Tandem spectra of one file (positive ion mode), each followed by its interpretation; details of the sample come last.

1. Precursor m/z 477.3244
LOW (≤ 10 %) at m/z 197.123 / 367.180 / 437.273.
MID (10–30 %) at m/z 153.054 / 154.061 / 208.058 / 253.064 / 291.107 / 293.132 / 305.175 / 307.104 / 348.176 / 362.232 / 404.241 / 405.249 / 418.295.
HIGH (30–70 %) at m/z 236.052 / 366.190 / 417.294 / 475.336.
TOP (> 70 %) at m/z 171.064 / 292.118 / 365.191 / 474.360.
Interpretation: Ion formula probably C26H46NaO6+. A better scan would help confirm this. Observed at 5.4 min.

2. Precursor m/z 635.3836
LOW (≤ 10 %) at m/z 205.087 [C12H13O3+] / 223.100 [C12H15O4+] / 269.109 / 291.082 / 295.197 / 313.203 / 314.208 / 334.194 / 340.213 / 351.108 [C15H20NaO8+] / 404.206 / 461.270 [C21H42NaO9+ loss of C12H14O] / 498.287 / 521.289 / 523.262 / 524.285.
MID (10–30 %) at m/z 251.090 / 331.216 [C17H31O6+] / 460.262 / 464.240 / 497.278 / 515.320 / 516.340 / 554.414 / 567.282 / 572.395 / 573.375 [C32H54NaO7+ loss of CH2O3] / 574.388 / 577.376.
HIGH (30–70 %) at m/z 403.212 [C21H32NaO6+] / 463.228 [C23H36NaO8+ loss of C10H20O2] / 576.369 / 632.410 / 633.414.
TOP (> 70 %) at m/z 575.351 / 635.375 [C33H56NaO10+ precursor].
Interpretation: Likely formula C33H56O10 ([M+Na]+, ion C33H56NaO10+). Observed at 4.6 min.

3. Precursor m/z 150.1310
LOW (≤ 10 %) at m/z 120.079 / 122.103 / 134.096 [C9H12N+ loss of CH4] / 136.108 / 148.113.
HIGH (30–70 %) at m/z 135.105.
TOP (> 70 %) at m/z 150.129 [C10H16N+ precursor].
Interpretation: Ion formula probably C10H16N+. Observed at 4.0 min.

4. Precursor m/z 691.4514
LOW (≤ 10 %) at m/z 177.091 / 187.078 [C12H11O2+] / 205.088 [C12H13O3+] / 223.098 [C12H15O4+] / 233.083 [C13H13O4+] / 252.096 / 270.109 / 307.155 / 308.155 / 325.167 / 347.149 / 404.208 / 407.166 [C19H28NaO8+] / 459.271 [C25H40NaO6+] / 460.271 / 516.331 / 517.331 [C25H50NaO9+ loss of C12H14O] / 520.297 / 571.398 / 572.396 / 575.357 [C31H52NaO8+ loss of C6H12O2] / 576.352 / 577.358 / 579.313 [C29H48NaO10+ loss of C8H16] / 580.322 / 628.456 / 629.460 / 633.427 / 689.483.
MID (10–30 %) at m/z 269.104 / 519.294 [C27H44NaO8+ loss of C10H20O2] / 631.418 [C35H60NaO8+ loss of C2H4O2] / 632.423 / 688.477.
HIGH (30–70 %) at m/z 251.095 [C13H15O5+].
TOP (> 70 %) at m/z 691.443 [C37H64NaO10+ precursor].
Interpretation: Ion formula probably C37H64NaO10+. Observed at 5.5 min.

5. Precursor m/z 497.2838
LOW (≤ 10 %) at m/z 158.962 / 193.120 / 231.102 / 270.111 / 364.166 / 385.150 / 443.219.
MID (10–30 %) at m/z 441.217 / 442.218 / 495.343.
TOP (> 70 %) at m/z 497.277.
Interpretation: The ion is C28H43NaO4P+. Another ion of the same compound would help confirm this. Observed at 4.7 min.

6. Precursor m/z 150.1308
LOW (≤ 10 %) at m/z 120.082 [C8H10N+ loss of C2H6] / 122.097 / 134.097 [C9H12N+ loss of CH4] / 136.106 / 148.115.
HIGH (30–70 %) at m/z 135.105.
TOP (> 70 %) at m/z 150.129 [C10H16N+ precursor].
Interpretation: Ion formula probably C10H16N+. Observed at 5.1 min.

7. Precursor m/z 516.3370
LOW (≤ 10 %) at m/z 147.123 / 174.133 / 175.114 [C12H15O+] / 202.124 [C13H16NO+] / 220.138 / 221.117 / 230.121 [C14H16NO2+] / 249.135 / 250.139 / 251.051 / 252.057 / 257.252 [C16H33O2+] / 288.119 [C14H19NNaO4+] / 307.112 / 308.113 / 317.171 [C17H26NaO4+ loss of C11H21NO2] / 322.203 / 345.191 / 364.175 / 400.248 [C22H35NNaO4+ loss of C6H12O2] / 401.248 / 405.207 / 419.226 / 420.231 / 457.312 / 458.318 / 460.273 [C24H39NNaO6+ loss of C4H8] / 513.366 / 514.365.
MID (10–30 %) at m/z 248.128 / 266.138 / 344.182 [C18H27NNaO4+ loss of C10H20O2] / 363.173 / 404.203 [C20H31NNaO6+ loss of C8H16] / 456.307 [C26H43NNaO4+ loss of C2H4O2].
TOP (> 70 %) at m/z 516.329 [C28H47NNaO6+ precursor].
Interpretation: Ion formula probably C28H47NNaO6+. A better scan would help confirm this. Observed at 4.5 min.

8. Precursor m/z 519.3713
LOW (≤ 10 %) at m/z 278.191 / 291.278 / 296.183 / 409.348 [C27H46NaO+ loss of C2H6O5] / 479.450 / 480.467 / 515.522 / 516.549.
MID (10–30 %) at m/z 295.183 / 517.526.
HIGH (30–70 %) at m/z 408.331.
TOP (> 70 %) at m/z 407.332.
Interpretation: Ion formula probably C29H52NaO6+. A better scan would help confirm this. Observed at 5.8 min.

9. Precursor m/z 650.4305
LOW (≤ 10 %) at m/z 183.066 [C9H11O4+] / 262.159 / 266.211 / 319.089 / 319.227 / 366.150 [C16H25NNaO7+] / 408.243 [C22H34NO6+] / 434.282 [C21H40NO8+] / 436.277 / 479.284 / 508.395 [C28H55NNaO5+ loss of C6H6O4] / 519.245 / 531.370 / 547.432 [C32H60NaO5+ loss of C2HNO4] / 647.419.
MID (10–30 %) at m/z 224.088 [C9H15NNaO4+] / 285.160 / 306.134 / 397.293 / 418.257 [C22H37NNaO5+] / 456.293 / 457.286 [C24H41O8+ loss of C10H20NNaO] / 478.286 [C24H41NNaO7+ loss of C10H20O2] / 530.392 [C32H52NO5+ loss of C2H9NaO4] / 568.424 / 569.428 / 591.403 / 592.423 / 648.406.
HIGH (30–70 %) at m/z 284.149 / 396.272 / 650.423 [C34H61NNaO9+ precursor].
TOP (> 70 %) at m/z 590.401 [C32H57NNaO7+ loss of C2H4O2].
Interpretation: Likely formula C34H61NO9 ([M+Na]+, ion C34H61NNaO9+). Likely class: Carboxylic acids and derivatives. Observed at 4.9 min.

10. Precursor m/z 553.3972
LOW (≤ 10 %) at m/z 263.311 / 264.315 / 312.306 / 315.314 / 550.853.
MID (10–30 %) at m/z 314.319.
TOP (> 70 %) at m/z 313.314 [C20H41O2+].
Interpretation: Ion formula probably C30H58NaO5S+. A better scan would help confirm this. Observed at 6.2 min.
Chance of each structure for C30H58O5S [M+Na]+: Didodecyl 3,3'-sulphinylbispropionate, CCCCCCCCCCCCOC(=O)CC[S+]([O-])CCC(=O)OCCCCCCCCCCCC: 20%; not listed: 80%

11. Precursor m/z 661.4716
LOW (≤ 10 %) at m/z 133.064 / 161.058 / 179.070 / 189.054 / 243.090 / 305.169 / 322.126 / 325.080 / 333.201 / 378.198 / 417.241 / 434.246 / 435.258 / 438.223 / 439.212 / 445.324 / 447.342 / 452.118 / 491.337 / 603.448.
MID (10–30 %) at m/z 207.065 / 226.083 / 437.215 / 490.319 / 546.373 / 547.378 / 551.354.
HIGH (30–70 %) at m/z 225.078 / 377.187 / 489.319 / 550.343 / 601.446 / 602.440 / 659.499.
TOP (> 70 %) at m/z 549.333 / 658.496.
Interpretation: Ion formula probably C37H66NaO8+. A better scan would help confirm this. Observed at 6.5 min.

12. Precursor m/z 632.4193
LOW (≤ 10 %) at m/z 187.074 [C10H12NaO2+] / 216.138 / 233.087 / 244.133 / 248.131 [C14H18NO3+] / 262.148 [C15H20NO3+] / 266.142 [C14H20NO4+] / 269.112 / 272.123 / 280.162 / 290.145 / 294.178 / 305.174 / 306.134 / 308.150 / 323.160 / 417.264 / 433.263 / 458.258 [C24H37NNaO6+ loss of C10H22O2] / 461.267 / 516.329 [C28H47NNaO6+ loss of C6H12O2] / 517.317 [C28H46NaO7+ loss of C6H13NO] / 518.281 [C26H41NNaO8+ loss of C8H18] / 520.293 [C26H43NNaO8+ loss of C8H16] / 570.382 / 574.399 / 575.352 [C31H52NaO8+ loss of C3H7N] / 576.370 / 629.424.
MID (10–30 %) at m/z 251.093 [C13H15O5+] / 460.269 [C24H39NNaO6+ loss of C10H20O2] / 573.396 / 630.398.
HIGH (30–70 %) at m/z 293.174 / 572.393 [C32H55NNaO6+ loss of C2H4O2].
TOP (> 70 %) at m/z 632.414 [C34H59NNaO8+ precursor].
Interpretation: Ion formula probably C34H59NNaO8+. Another ion of the same compound would help confirm this. Observed at 5.0 min.

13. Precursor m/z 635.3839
LOW (≤ 10 %) at m/z 177.085 / 216.137 / 252.103 / 253.106 / 269.099 / 290.142 / 307.157 [C17H23O5+] / 309.160 / 325.169 [C17H25O6+] / 404.201 / 464.252 / 515.337 / 516.331 / 577.385.
MID (10–30 %) at m/z 187.074 [C10H12NaO2+] / 189.095 / 205.086 / 233.084 [C13H13O4+] / 244.133 / 266.140 / 291.145 / 294.183 / 308.154 / 460.271 / 461.270 [C21H42NaO9+ loss of C12H14O] / 520.286 / 567.352 / 573.400 / 576.380.
HIGH (30–70 %) at m/z 251.099 / 293.172 [C15H26NaO4+] / 572.389 / 575.353 [C31H52NaO8+ loss of C2H4O2] / 635.379 [C33H56NaO10+ precursor].
TOP (> 70 %) at m/z 632.419 / 633.421.
Interpretation: Ion formula probably C33H56NaO10+. Observed at 5.0 min.

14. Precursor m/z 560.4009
LOW (≤ 10 %) at m/z 162.130 [C11H16N+] / 190.125 [C12H16NO+] / 197.084 / 208.136 [C12H18NO2+] / 218.116 / 237.132 / 254.144 / 274.103 [C13H17NNaO4+] / 277.120 / 303.158 / 305.173 / 337.151 / 390.264 / 392.284 [C23H38NO4+ loss of C8H17NaO2] / 393.283 / 450.279 / 499.358 / 502.374.
MID (10–30 %) at m/z 216.101 / 234.114 / 252.127 [C13H18NO4+] / 276.124 / 336.144 [C15H23NNaO6+] / 386.228 [C21H33NNaO4+ loss of C10H22O2] / 389.252 / 446.252 [C23H37NNaO6+ loss of C8H18] / 449.270 / 498.355 / 501.373 / 503.337 [C28H48NaO6+ loss of C3H7N] / 557.433.
HIGH (30–70 %) at m/z 236.131 [C13H18NO3+] / 388.246 [C21H35NNaO4+ loss of C10H20O2] / 558.380.
TOP (> 70 %) at m/z 448.267 [C23H39NNaO6+ loss of C8H16] / 500.370 [C29H51NNaO4+ loss of C2H4O2].
Interpretation: Likely formula C31H55NO6 ([M+Na]+, ion C31H55NNaO6+). Observed at 5.3 min.

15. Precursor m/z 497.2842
LOW (≤ 10 %) at m/z 309.131 / 335.185 / 385.153 [C20H27NaO4P+ loss of C8H16] / 386.151 / 442.215 / 442.923 / 443.213 / 469.119 / 495.282.
MID (10–30 %) at m/z 441.216 [C24H35NaO4P+ loss of C4H8].
TOP (> 70 %) at m/z 497.280 [C28H43NaO4P+ precursor].
Interpretation: Likely formula C28H43O4P ([M+Na]+, ion C28H43NaO4P+). Likely class: Organic phosphoric acids and derivatives. Another ion of the same compound would help confirm this. Observed at 4.6 min.

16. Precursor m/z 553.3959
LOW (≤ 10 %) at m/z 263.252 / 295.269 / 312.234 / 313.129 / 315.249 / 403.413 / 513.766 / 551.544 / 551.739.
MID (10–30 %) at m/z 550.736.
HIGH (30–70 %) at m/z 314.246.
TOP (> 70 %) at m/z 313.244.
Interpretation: Ion formula probably C30H58NaO5S+. A better scan would help confirm this. Much of the strong signal is not assigned to this ion. Observed at 6.3 min.

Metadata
Listed for the study as a whole: unidentified soil organisms, unidentified plant colonizing microorganisms
Acquired on: micrOTOF-Q II
Preparation in this study: Swabs soaked in ethyl acetate used to sample plant surfaces and soil; extracts analysed by LC-MS on a micrOTOF-Q II.
Material: leaf swab
Extract: ethyl acetate
Study: Tomato Plant 3D Swabs with controls
Keywords: plants, microbiome, soil
